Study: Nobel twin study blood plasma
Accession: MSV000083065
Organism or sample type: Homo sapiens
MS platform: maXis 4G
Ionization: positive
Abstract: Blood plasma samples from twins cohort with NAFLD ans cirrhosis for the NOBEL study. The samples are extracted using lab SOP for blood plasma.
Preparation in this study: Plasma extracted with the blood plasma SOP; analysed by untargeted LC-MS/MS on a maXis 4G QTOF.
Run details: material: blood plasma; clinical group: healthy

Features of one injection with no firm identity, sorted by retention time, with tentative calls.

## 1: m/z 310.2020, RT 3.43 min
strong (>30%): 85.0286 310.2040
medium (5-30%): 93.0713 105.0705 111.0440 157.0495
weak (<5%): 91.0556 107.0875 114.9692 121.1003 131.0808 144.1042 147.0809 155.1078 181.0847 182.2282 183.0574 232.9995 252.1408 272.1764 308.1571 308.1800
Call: Formula candidates: C17H28NO4+ (42% of fragment height). Under C17H28NO4+: assigned ions: 157.0495 C7H9O4+, 155.1078 C9H15O2+, 147.0809 C10H11O+, 111.0440 C6H7O2+, 105.0705 C8H9+, 85.0286 C4H5O2+.

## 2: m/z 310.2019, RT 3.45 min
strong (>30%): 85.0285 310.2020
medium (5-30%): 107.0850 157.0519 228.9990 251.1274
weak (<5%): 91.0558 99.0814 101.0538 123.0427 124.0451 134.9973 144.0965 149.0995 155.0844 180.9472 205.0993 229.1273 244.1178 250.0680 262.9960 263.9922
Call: Ion C17H28NO4+, likely [M+H]+ of C17H27NO4; structure open. Class: Fatty Acyls. Confidence 0.80.
Fragment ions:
  310.2020: precursor
  251.1274: C14H19O4+
  157.0519: C10H7NO+•
  107.0850: C8H11+
  99.0814: C6H11O+
  85.0285: C4H5O2+

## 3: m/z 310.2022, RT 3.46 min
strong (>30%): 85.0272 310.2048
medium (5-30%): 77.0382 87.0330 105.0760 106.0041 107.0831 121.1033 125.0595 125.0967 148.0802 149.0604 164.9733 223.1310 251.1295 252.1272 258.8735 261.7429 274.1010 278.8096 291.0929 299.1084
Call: Mass differences fit C3H9N to 251.1295. Fragments with one fitting formula: 125.0967 C8H13O+, 77.0382 C6H5+.

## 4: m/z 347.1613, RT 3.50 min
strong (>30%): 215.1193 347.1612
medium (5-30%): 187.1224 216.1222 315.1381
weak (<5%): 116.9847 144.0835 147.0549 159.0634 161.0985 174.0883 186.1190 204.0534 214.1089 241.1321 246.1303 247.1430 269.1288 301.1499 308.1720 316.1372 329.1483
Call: Tentative composition C18H23N2O5+. A better scan would help confirm this. Confidence 0.80.
Fragment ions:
  347.1612: precursor
  269.1288: C16H17N2O2+
  215.1193: C13H15N2O+
  214.1089: C10H16NO4+
  187.1224: C12H15N2+

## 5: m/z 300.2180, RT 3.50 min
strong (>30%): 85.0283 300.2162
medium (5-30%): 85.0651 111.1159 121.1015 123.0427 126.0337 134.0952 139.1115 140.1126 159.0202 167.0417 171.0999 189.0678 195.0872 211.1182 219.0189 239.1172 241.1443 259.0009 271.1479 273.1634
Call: Tentative composition C16H30NO4+.

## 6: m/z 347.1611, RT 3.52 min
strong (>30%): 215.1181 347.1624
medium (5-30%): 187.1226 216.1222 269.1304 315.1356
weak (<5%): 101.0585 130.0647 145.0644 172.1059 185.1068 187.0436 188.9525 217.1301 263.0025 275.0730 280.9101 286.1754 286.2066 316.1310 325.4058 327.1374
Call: Ion C18H23N2O5+, likely [M+H]+ of C18H22N2O5; structure open. Confidence 0.85.
Fragment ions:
  347.1624: precursor
  315.1356: C17H19N2O4+
  269.1304: C16H17N2O2+
  215.1181: C13H15N2O+
  187.1226: C12H15N2+

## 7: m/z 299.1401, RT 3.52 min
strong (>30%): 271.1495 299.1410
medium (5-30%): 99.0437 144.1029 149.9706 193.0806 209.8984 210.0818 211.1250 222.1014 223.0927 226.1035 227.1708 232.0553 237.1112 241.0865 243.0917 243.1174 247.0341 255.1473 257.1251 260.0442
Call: Tentative composition C17H19N2O3+. A better scan would help confirm this.

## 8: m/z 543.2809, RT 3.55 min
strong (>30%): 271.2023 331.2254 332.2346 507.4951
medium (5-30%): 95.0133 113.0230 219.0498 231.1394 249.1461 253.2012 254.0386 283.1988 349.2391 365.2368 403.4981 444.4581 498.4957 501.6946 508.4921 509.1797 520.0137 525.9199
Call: Tentative composition C27H43O11+. Much of the strong signal is not assigned to this ion.

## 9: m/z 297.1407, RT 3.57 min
strong (>30%): 109.0458 262.1046 297.1425
medium (5-30%): 106.1417 116.0463 128.9811 149.0094 183.0244 183.0995 220.0645 221.0647 237.1118 245.8318 247.0738 263.1078 265.2500 279.1293 280.1143 295.1877
weak (<5%): 83.0072 227.0744 255.1228
Call: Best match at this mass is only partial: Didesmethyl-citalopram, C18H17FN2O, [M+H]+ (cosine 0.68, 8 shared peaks). Formula candidates: C18H18FN2O+ (51% of fragment height). Top candidate: [M+H]+ of C18H17FN2O. Under C18H18FN2O+: fragment formulas: 280.1143 C18H15FNO+, 279.1293 C18H16FN2+, 262.1046 C18H13FN+, 109.0458 C7H6F+. Mass differences fit NH3 to 280.1143, H2O to 279.1293, H2O + NH3 to 262.1046.

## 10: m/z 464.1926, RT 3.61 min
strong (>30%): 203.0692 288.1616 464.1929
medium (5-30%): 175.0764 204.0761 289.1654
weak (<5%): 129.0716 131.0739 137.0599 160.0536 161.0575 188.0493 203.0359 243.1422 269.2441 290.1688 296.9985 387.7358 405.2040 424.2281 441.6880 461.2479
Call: Tentative composition C23H30NO9+. A better scan would help confirm this.

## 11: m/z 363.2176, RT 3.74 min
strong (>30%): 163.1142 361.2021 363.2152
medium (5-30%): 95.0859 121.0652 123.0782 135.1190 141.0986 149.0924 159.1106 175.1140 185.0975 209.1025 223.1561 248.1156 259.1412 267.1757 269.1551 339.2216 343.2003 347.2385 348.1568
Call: Tentative composition C21H31O5+.

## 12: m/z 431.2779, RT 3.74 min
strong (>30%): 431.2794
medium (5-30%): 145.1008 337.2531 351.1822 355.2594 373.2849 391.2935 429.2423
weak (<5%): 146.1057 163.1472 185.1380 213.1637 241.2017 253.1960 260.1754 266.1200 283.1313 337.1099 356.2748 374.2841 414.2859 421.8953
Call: Fragments with one fitting formula: 145.1008 C11H13+.

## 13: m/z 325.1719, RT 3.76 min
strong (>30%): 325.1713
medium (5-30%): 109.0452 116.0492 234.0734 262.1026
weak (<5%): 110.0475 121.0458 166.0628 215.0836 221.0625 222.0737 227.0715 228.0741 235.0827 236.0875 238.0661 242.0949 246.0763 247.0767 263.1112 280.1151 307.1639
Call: [M+H]+ of C20H21FN2O; best candidate, uncertain: Citalopram, CN(C)CCCC1(c2ccc(F)cc2)OCc2cc(C#N)ccc21. A better scan would help confirm this. Confidence 0.54.
Candidates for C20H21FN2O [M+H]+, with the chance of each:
  Citalopram, CN(C)CCCC1(c2ccc(F)cc2)OCc2cc(C#N)ccc21 0.54
  something else 0.46
Fragment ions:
  325.1713: precursor
  280.1151: C18H15FNO+
  263.1112: C18H14FN+•
  262.1026: C18H13FN+
  238.0661: C15H9FNO+
  236.0875: C16H11FN+
  121.0458: C8H6F+
  116.0492: C8H6N+
  109.0452: C7H6F+

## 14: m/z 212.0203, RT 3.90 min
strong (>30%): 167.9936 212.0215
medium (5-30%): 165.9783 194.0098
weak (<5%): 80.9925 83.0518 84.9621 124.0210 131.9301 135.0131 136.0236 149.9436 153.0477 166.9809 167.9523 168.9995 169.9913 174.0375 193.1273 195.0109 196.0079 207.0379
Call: [M+H]+ of C9H9NOS2; best candidate, uncertain: 2-(1,3-benzothiazol-2-ylsulfanyl)ethanol, OCCSc1nc2ccccc2s1. Class: Benzothiazoles. A better scan would help confirm this. Confidence 0.56.
Candidates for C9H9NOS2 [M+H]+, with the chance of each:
  2-(1,3-benzothiazol-2-ylsulfanyl)ethanol, OCCSc1nc2ccccc2s1 0.56
  something else 0.44
Fragment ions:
  212.0215: precursor
  194.0098: C9H8NS2+
  167.9936: C7H6NS2+
  165.9783: C7H4NS2+

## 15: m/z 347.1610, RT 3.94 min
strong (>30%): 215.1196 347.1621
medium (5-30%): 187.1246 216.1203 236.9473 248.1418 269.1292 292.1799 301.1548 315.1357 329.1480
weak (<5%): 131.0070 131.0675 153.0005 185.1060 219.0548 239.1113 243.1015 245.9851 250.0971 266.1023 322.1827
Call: Tentative composition C18H23N2O5+. A better scan would help confirm this.
